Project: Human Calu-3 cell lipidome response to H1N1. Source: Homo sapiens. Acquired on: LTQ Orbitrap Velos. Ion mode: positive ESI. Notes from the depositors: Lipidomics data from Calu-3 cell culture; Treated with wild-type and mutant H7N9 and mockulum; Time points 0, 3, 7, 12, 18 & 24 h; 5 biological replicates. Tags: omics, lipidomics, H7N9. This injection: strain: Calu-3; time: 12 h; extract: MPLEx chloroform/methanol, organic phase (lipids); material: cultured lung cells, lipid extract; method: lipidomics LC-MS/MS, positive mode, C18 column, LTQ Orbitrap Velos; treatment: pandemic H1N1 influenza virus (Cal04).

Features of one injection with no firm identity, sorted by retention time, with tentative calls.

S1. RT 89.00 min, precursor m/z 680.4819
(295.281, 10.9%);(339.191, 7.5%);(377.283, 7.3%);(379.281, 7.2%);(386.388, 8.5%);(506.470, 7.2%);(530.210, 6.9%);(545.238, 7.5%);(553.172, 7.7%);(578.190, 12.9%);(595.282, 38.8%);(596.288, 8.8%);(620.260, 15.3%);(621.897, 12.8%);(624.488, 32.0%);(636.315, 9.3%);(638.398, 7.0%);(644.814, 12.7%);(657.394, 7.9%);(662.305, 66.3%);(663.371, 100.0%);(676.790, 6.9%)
Best ion formula, uncertain: C42H67NO4P+. Another ion of the same compound would help confirm this.

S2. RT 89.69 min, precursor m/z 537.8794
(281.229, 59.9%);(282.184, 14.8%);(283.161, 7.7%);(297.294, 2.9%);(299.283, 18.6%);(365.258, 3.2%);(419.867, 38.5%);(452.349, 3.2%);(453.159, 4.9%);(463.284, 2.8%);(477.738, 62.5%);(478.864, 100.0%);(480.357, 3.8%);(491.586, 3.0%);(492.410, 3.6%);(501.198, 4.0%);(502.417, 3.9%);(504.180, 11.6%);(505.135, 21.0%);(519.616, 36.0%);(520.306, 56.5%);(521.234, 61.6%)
Likely inorganic or metal-containing ion. A better scan would help confirm this.

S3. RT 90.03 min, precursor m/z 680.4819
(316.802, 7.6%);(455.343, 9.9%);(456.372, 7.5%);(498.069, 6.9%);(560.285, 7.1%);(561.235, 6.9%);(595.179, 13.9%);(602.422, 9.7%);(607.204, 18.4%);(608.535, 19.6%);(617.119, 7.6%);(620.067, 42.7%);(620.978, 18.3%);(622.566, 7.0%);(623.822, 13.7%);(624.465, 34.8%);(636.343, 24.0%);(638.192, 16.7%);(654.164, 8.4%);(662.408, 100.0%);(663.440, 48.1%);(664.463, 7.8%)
Best ion formula, uncertain: C42H67NO4P+. Another ion of the same compound would help confirm this.
